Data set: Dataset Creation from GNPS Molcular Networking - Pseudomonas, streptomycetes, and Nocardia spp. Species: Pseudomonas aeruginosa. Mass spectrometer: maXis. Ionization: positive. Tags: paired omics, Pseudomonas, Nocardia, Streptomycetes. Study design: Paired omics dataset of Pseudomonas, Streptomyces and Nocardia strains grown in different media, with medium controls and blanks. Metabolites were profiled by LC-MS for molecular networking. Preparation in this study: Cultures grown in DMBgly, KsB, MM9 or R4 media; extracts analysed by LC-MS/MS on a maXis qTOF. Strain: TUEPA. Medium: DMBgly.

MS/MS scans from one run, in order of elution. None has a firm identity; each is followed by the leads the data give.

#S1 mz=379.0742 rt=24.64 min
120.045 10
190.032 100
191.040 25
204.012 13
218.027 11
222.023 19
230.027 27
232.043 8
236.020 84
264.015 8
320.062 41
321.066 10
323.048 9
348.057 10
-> Candidate ion formulas, none certain: C14H16N2NaO9+ (score 0.11, explains 86%). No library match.

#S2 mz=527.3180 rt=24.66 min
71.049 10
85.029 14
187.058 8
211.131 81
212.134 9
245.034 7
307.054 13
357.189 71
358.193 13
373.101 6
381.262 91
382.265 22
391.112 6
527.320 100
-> [M+Na]+ of C26H48O9; probably Rha-C10-C10, CCCCCCCC(CC(=O)O)OC(=O)CC(CCCCCCC)OC1OC(C)C(O)C(O)C1O or a near isomer. Class: Fatty Acyls. (p = 0.78).
Fragment ions: 71.049: C4H7O+; 85.029: C4H5O2+; 187.058: C6H12NaO5+; 211.131: C10H20NaO3+; 357.189: C16H30NaO7+; 381.262: C20H38NaO5+; 527.320: precursor
Chance of each structure for C26H48O9 [M+Na]+: Rha-C10-C10, CCCCCCCC(CC(=O)O)OC(=O)CC(CCCCCCC)OC1OC(C)C(O)C(O)C1O: 0.78; none of these: 0.22

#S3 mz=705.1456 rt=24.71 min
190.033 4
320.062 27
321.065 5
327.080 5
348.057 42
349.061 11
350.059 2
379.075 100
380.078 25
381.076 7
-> Candidate ion formulas, none certain: C23H33N2O23+ (score 0.16, explains 93%). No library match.

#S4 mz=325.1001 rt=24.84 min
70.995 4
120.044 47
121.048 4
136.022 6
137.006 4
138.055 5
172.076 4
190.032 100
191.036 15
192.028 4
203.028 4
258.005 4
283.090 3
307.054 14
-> Candidate ion formulas, none certain: C18H17N2O2S+ (score 0.34, explains 69%); C12H18N2NaO7+ (score 0.11, explains 57%). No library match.

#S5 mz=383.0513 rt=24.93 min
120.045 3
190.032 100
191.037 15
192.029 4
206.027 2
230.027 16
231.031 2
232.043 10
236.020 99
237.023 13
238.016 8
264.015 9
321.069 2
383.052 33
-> Ion C19H15N2O3S2+, likely [M+H]+ of C19H14N2O3S2; structure open. (p = 0.87).
Fragment ions: 230.027: C12H8NO2S+; 232.043: C12H10NO2S+; 236.020: C11H10NOS2+; 264.015: C12H10NO2S2+; 383.052: precursor
Chance of each structure for C19H14N2O3S2 [M+H]+: O=C1N=C(c2ccccc2O)SC1Cc1csc(-c2ccccc2O)n1 (in silico): 0.08; O=C1N=C(c2ccc(O)cc2)SC1Cc1csc(-c2ccc(O)cc2)n1 (in silico): 0.03; none of these: 0.89

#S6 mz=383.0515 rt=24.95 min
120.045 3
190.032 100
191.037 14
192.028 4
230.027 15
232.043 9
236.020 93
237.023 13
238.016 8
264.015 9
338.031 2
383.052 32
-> Ion C19H15N2O3S2+, likely [M+H]+ of C19H14N2O3S2; structure open. (p = 0.87).
Fragment ions: 230.027: C12H8NO2S+; 232.043: C12H10NO2S+; 236.020: C11H10NOS2+; 264.015: C12H10NO2S2+; 383.052: precursor
Chance of each structure for C19H14N2O3S2 [M+H]+: O=C1N=C(c2ccccc2O)SC1Cc1csc(-c2ccccc2O)n1 (in silico): 0.08; O=C1N=C(c2ccc(O)cc2)SC1Cc1csc(-c2ccc(O)cc2)n1 (in silico): 0.03; none of these: 0.89

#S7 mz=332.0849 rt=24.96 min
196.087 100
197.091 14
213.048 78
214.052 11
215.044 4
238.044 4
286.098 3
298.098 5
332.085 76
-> Best ion formula, uncertain: C19H14N3OS+. (p = 0.66).
Fragment ions: 196.087: C12H10N3+; 213.048: C12H9N2S+; 298.098: C19H12N3O+; 332.085: precursor

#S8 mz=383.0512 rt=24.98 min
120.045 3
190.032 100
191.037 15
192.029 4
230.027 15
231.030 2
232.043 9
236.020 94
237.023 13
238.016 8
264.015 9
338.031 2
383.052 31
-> Ion C19H15N2O3S2+, likely [M+H]+ of C19H14N2O3S2; structure open. (p = 0.87).
Fragment ions: 230.027: C12H8NO2S+; 232.043: C12H10NO2S+; 236.020: C11H10NOS2+; 264.015: C12H10NO2S2+; 383.052: precursor
Chance of each structure for C19H14N2O3S2 [M+H]+: O=C1N=C(c2ccccc2O)SC1Cc1csc(-c2ccccc2O)n1 (in silico): 0.08; O=C1N=C(c2ccc(O)cc2)SC1Cc1csc(-c2ccc(O)cc2)n1 (in silico): 0.03; none of these: 0.89

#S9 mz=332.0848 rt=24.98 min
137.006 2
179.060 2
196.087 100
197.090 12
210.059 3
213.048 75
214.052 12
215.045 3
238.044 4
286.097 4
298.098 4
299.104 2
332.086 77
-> Best ion formula, uncertain: C19H14N3OS+. (p = 0.66).
Fragment ions: 196.087: C12H10N3+; 213.048: C12H9N2S+; 298.098: C19H12N3O+; 332.086: precursor

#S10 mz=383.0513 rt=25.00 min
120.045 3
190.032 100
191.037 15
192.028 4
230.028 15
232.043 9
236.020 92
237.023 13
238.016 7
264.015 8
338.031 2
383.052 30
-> Ion C19H15N2O3S2+, likely [M+H]+ of C19H14N2O3S2; structure open. (p = 0.87).
Fragment ions: 230.028: C12H8NO2S+; 232.043: C12H10NO2S+; 236.020: C11H10NOS2+; 264.015: C12H10NO2S2+; 383.052: precursor
Chance of each structure for C19H14N2O3S2 [M+H]+: O=C1N=C(c2ccccc2O)SC1Cc1csc(-c2ccccc2O)n1 (in silico): 0.08; O=C1N=C(c2ccc(O)cc2)SC1Cc1csc(-c2ccc(O)cc2)n1 (in silico): 0.03; none of these: 0.89

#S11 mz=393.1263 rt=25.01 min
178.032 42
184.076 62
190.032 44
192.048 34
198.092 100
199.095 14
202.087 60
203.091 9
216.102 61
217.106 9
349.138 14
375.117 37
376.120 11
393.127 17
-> Precursor loses H2O to 375.117, CO2 to 349.138. Candidate ion formulas, none certain: C19H22FN2O4S+ (score 0.45, explains 92%). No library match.

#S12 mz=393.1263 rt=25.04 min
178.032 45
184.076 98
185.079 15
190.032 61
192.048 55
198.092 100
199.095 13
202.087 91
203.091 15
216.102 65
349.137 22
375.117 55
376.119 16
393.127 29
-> Precursor loses H2O to 375.117, CO2 to 349.137. Candidate ion formulas, none certain: C19H22FN2O4S+ (score 0.46, explains 94%); C16H22N2NaO8+ (score 0.16, explains 87%). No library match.

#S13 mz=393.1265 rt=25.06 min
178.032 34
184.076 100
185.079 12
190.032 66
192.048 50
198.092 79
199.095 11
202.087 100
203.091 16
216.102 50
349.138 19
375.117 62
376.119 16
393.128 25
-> Precursor loses H2O to 375.117, CO2 to 349.138. No confident formula. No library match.

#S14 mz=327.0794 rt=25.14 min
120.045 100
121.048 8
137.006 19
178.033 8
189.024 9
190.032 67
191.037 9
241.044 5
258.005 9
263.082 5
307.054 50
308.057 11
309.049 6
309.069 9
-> Ion C17H15N2O3S+, likely [M+H]+ of C17H14N2O3S; structure open. (p = 0.83).
Fragment ions: 120.045: C7H6NO+; 137.006: C7H5OS+; 178.033: C9H8NOS+; 241.044: C13H9N2OS+; 263.082: C16H11N2O2+; 309.069: C17H13N2O2S+

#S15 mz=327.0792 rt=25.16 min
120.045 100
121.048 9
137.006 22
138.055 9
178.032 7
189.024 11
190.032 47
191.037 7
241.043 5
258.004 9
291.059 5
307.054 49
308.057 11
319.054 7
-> Ion C17H15N2O3S+, likely [M+H]+ of C17H14N2O3S; structure open. (p = 0.83).
Fragment ions: 120.045: C7H6NO+; 137.006: C7H5OS+; 138.055: C7H8NO2+; 178.032: C9H8NOS+; 189.024: C10H7NOS+•; 241.043: C13H9N2OS+; 291.059: C17H11N2OS+

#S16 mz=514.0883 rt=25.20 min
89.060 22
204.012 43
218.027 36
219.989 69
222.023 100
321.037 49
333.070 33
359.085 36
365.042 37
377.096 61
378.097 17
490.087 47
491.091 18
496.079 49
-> Best ion formula, uncertain: C27H20N3O4S2+. Possibly formed in the source. (p = 0.84).
Fragment ions: 219.989: C10H6NOS2+; 222.023: C10H8NO3S+; 333.070: C19H13N2O2S+; 359.085: C21H15N2O2S+; 365.042: C19H13N2O2S2+; 377.096: C21H17N2O3S+; 496.079: C27H18N3O3S2+

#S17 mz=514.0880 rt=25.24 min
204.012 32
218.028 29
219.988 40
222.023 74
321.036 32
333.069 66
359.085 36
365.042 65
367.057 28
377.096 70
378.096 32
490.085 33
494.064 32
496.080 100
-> No confident formula. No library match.

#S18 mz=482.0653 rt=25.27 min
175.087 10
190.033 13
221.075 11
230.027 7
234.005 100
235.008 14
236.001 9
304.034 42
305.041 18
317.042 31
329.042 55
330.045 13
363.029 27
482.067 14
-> Ion C23H20N3O3S3+, likely [M+H]+ of C23H19N3O3S3; structure open. (p = 0.85).
Fragment ions: 175.087: C10H11N2O+; 221.075: C11H13N2OS+; 230.027: C12H8NO2S+; 234.005: C11H8NOS2+; 305.041: C14H13N2O2S2+; 317.042: C15H13N2O2S2+; 329.042: C16H13N2O2S2+; 363.029: C16H15N2O2S3+; 482.067: precursor

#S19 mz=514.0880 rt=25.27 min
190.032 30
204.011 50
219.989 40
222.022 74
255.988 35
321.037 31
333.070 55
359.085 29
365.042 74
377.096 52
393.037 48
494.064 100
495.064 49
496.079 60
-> Best ion formula, uncertain: C27H20N3O4S2+. Possibly formed in the source. (p = 0.89).
Fragment ions: 219.989: C10H6NOS2+; 222.022: C10H8NO3S+; 333.070: C19H13N2O2S+; 359.085: C21H15N2O2S+; 365.042: C19H13N2O2S2+; 377.096: C21H17N2O3S+; 393.037: C20H13N2O3S2+; 496.079: C27H18N3O3S2+

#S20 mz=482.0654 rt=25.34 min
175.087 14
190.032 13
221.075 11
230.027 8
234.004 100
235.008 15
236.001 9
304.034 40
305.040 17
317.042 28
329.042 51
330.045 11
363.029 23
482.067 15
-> Ion C23H20N3O3S3+, likely [M+H]+ of C23H19N3O3S3; structure open. (p = 0.85).
Fragment ions: 175.087: C10H11N2O+; 221.075: C11H13N2OS+; 230.027: C12H8NO2S+; 234.004: C11H8NOS2+; 317.042: C15H13N2O2S2+; 329.042: C16H13N2O2S2+; 363.029: C16H15N2O2S3+; 482.067: precursor

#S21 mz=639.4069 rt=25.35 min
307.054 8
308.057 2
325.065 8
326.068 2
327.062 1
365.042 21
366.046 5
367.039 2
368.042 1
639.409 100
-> Ion formula C33H60NaO10+; adduct and structure open. This ion alone may not settle the call.

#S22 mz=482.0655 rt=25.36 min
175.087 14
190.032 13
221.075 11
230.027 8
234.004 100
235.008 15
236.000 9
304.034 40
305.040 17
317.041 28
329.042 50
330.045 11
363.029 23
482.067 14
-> Ion C23H20N3O3S3+, likely [M+H]+ of C23H19N3O3S3; structure open. (p = 0.85).
Fragment ions: 175.087: C10H11N2O+; 221.075: C11H13N2OS+; 230.027: C12H8NO2S+; 234.004: C11H8NOS2+; 317.041: C15H13N2O2S2+; 329.042: C16H13N2O2S2+; 363.029: C16H15N2O2S3+; 482.067: precursor

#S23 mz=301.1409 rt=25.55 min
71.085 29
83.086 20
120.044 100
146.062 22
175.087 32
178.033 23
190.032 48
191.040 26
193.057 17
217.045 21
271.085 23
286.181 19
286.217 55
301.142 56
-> Best ion formula, uncertain: C16H22NaO4+. This scan alone may not settle the call. Some main peaks are unassigned, so the spectrum may be mixed.

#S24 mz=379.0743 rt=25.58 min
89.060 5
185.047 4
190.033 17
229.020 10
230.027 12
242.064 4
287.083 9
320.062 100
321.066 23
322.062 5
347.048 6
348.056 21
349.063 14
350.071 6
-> Candidate ion formulas, none certain: C20H15N2O4S+ (score 0.51, explains 82%). Top candidate: [M+H]+ of C20H14N2O4S. Assuming C20H15N2O4S+: assigned ions: 349.063 C19H13N2O3S+, 347.048 C19H11N2O3S+, 287.083 C18H11N2O2+, 242.064 C14H12NOS+, 230.027 C12H8NO2S+. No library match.

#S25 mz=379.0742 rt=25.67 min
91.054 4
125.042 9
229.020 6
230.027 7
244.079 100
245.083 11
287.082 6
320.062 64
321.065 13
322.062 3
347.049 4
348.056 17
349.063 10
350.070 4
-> Candidate ion formulas, none certain: C20H15N2O4S+ (score 0.53, explains 83%). Top candidate: [M+H]+ of C20H14N2O4S. Assuming C20H15N2O4S+: fragments: 347.049 C19H11N2O3S+, 287.082 C18H11N2O2+, 230.027 C12H8NO2S+, 91.054 C7H7+. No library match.

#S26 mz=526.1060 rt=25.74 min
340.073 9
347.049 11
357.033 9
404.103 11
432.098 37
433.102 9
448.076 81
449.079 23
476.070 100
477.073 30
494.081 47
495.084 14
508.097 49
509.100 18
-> Precursor loses H2O to 508.097, CH4O to 494.081. No confident formula. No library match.

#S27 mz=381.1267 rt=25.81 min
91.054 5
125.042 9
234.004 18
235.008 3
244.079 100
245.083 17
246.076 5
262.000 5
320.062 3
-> Candidate ion formulas, none certain: C21H21N2O3S+ (score 0.13, explains 70%). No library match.

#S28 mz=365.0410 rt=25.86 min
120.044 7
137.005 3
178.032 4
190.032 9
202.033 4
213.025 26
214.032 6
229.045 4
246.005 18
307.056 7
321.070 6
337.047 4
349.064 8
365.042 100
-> Precursor loses CO to 337.047. Candidate ion formulas, none certain: C13H14N2NaO7S+ (score 0.10, explains 86%). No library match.

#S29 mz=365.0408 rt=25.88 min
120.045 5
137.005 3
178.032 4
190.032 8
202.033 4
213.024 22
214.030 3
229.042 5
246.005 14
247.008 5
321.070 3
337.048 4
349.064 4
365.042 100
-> No confident formula. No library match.
